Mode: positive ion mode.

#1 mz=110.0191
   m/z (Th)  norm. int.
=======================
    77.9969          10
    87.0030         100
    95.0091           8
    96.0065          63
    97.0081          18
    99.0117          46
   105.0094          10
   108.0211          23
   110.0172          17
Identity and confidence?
Probably not a sample metabolite as such: magnesium adduct ion, MgC2H7O2Na+. Confidence 0.81. tR 0.5 min.

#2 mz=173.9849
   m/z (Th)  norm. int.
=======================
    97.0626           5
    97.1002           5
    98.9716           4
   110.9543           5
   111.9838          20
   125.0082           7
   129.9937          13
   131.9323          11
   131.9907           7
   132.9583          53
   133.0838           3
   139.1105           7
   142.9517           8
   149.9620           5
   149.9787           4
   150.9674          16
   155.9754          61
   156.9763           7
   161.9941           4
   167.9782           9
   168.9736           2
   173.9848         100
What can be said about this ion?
Reads as inorganic or metal-containing ion. Confidence 0.80. tR 0.5 min.

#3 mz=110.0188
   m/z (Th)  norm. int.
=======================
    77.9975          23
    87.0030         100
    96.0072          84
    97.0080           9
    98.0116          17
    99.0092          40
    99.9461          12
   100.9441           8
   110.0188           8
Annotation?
Probably not a sample metabolite as such: magnesium adduct ion, MgC2H7O2Na+. Confidence 0.81. tR 0.5 min.

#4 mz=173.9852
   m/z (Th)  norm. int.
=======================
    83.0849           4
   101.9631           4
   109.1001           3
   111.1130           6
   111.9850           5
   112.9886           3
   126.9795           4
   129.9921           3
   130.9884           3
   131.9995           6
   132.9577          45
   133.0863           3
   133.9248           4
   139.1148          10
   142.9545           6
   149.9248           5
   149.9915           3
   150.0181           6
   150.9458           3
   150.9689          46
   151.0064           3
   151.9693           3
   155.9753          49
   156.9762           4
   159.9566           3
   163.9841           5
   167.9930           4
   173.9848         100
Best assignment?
Reads as inorganic or metal-containing ion. Confidence 0.80. tR 0.5 min.

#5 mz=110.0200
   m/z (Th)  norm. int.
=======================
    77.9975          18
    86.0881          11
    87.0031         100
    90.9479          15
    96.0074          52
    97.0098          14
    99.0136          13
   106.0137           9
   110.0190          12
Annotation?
Probably not a sample metabolite as such: magnesium adduct ion, MgC2H7O2Na+. Confidence 0.81. tR 0.5 min.

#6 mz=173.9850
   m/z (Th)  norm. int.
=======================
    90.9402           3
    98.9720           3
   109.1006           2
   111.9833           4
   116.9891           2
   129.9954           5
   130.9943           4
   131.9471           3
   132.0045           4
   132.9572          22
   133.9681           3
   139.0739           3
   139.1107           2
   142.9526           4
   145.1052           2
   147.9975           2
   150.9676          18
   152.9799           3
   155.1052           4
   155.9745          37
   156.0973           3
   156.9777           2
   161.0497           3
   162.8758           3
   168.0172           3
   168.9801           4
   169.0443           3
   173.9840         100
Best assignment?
Reads as inorganic or metal-containing ion. Confidence 0.80. tR 0.6 min.

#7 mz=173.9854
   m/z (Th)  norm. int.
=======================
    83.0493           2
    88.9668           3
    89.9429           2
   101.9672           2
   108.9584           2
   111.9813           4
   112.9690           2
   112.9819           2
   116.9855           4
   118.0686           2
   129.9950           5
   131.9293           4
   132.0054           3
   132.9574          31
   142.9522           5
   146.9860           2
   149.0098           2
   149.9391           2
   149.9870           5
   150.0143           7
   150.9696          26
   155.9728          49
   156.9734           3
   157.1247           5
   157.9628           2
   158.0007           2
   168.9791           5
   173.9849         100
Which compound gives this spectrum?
Reads as inorganic or metal-containing ion. Confidence 0.80. tR 0.6 min.

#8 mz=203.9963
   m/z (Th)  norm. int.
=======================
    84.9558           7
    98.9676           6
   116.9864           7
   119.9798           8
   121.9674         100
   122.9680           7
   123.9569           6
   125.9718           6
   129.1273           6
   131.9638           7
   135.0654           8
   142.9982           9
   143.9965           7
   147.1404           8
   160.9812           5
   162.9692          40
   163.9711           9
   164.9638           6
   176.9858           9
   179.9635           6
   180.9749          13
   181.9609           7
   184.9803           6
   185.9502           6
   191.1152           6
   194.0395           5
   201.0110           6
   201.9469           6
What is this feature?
Candidate ion formulas, none certain: C6H6NO5S+, score 0.34. tR 0.6 min.

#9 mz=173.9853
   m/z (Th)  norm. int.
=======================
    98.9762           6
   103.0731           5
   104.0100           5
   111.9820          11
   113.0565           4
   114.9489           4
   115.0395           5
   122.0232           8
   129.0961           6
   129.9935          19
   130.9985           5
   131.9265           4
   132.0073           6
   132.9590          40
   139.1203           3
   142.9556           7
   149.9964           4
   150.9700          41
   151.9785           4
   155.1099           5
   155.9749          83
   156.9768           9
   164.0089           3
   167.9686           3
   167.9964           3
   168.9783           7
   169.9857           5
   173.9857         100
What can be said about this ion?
Reads as inorganic or metal-containing ion. Confidence 0.80. tR 0.6 min.

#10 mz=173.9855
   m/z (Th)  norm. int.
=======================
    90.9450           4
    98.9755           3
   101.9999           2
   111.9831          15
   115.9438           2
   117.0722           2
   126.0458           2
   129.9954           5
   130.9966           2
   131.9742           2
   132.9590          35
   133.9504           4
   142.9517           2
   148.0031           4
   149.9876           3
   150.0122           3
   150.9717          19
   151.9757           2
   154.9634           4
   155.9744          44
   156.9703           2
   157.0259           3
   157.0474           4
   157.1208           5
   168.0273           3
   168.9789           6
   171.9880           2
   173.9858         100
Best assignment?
Reads as inorganic or metal-containing ion. Confidence 0.80. tR 0.6 min.

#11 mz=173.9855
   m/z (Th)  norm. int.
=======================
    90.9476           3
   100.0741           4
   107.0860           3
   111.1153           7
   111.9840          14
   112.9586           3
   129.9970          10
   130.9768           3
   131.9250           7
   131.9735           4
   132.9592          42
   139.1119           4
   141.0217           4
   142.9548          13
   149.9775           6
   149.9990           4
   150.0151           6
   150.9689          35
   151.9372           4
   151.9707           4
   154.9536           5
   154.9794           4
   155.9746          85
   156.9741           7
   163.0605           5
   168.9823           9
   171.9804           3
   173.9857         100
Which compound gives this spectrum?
Reads as inorganic or metal-containing ion. Confidence 0.80. tR 0.6 min.

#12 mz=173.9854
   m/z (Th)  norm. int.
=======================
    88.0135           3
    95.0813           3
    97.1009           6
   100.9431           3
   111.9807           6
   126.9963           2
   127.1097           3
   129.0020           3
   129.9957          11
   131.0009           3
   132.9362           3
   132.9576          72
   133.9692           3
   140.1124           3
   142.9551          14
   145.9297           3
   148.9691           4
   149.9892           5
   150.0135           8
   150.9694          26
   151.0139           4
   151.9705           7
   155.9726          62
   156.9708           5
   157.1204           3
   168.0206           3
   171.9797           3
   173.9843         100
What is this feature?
Reads as inorganic or metal-containing ion. Confidence 0.80. tR 0.6 min.

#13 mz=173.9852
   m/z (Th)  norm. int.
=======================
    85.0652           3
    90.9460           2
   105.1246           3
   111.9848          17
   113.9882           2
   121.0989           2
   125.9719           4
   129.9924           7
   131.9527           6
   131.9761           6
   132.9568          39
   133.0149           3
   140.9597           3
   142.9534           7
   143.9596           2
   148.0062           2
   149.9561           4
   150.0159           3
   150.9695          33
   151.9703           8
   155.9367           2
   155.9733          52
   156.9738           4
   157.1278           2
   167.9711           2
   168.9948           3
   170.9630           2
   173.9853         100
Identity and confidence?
Reads as inorganic or metal-containing ion. Confidence 0.80. tR 0.7 min.

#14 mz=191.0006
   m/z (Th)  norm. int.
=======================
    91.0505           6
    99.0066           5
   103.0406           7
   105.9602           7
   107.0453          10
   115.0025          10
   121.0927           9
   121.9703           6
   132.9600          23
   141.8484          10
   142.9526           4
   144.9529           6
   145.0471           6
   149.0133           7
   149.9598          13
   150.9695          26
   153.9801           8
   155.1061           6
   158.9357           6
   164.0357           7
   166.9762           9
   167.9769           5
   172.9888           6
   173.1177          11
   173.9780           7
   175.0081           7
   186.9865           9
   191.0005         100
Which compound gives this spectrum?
Candidate ion formulas, none certain: C6H7O5S+, score 0.09. Neutral losses: H2O to 172.9888. tR 0.7 min.

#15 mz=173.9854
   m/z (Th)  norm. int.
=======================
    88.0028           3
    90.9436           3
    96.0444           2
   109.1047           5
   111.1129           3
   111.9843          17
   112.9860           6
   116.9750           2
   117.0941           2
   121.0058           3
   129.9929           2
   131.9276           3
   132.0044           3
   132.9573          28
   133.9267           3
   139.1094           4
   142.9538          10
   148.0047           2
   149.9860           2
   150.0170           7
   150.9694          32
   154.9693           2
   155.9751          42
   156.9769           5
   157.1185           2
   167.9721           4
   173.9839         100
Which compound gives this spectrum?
Reads as inorganic or metal-containing ion. Confidence 0.80. tR 0.7 min.

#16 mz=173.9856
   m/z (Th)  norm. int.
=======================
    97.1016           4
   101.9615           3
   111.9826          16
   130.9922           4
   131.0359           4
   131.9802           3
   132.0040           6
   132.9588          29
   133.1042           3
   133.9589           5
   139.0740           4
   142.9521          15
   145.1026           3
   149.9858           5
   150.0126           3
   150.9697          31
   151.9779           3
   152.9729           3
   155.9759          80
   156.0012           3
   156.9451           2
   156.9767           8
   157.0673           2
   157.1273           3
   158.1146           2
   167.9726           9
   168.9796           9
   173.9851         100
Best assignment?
Reads as inorganic or metal-containing ion. Confidence 0.80. tR 0.7 min.

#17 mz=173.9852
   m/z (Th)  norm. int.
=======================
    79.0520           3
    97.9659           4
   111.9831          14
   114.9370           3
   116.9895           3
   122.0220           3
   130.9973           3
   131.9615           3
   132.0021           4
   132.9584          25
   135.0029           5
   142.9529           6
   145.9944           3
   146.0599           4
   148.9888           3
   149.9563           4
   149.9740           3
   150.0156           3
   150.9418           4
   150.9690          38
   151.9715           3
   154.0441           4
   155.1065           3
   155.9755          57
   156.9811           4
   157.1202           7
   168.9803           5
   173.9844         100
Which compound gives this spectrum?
Reads as inorganic or metal-containing ion. Confidence 0.80. tR 0.7 min.

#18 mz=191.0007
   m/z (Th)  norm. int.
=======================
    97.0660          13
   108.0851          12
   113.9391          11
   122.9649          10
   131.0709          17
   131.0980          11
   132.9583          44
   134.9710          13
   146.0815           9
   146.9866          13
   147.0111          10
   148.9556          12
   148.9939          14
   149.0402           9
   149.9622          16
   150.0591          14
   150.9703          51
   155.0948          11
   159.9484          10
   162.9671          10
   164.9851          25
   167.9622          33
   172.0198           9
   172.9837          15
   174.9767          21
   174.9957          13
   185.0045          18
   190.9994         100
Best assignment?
Neutral losses: CO2 to 147.0111. tR 0.7 min.

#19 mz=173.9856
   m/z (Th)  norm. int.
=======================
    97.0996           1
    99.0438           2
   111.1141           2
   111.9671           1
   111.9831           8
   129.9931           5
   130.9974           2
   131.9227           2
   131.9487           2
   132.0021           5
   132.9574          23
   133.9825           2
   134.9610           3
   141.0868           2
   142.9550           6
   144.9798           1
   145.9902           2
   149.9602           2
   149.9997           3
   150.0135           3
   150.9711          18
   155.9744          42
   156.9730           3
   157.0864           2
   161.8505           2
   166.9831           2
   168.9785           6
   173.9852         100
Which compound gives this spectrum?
Reads as inorganic or metal-containing ion. Confidence 0.80. tR 0.7 min.

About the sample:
MS platform: maXis
Run details: run type: blank
Dataset: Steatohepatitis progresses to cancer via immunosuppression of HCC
Tags: HCC, NAFLD, NASH
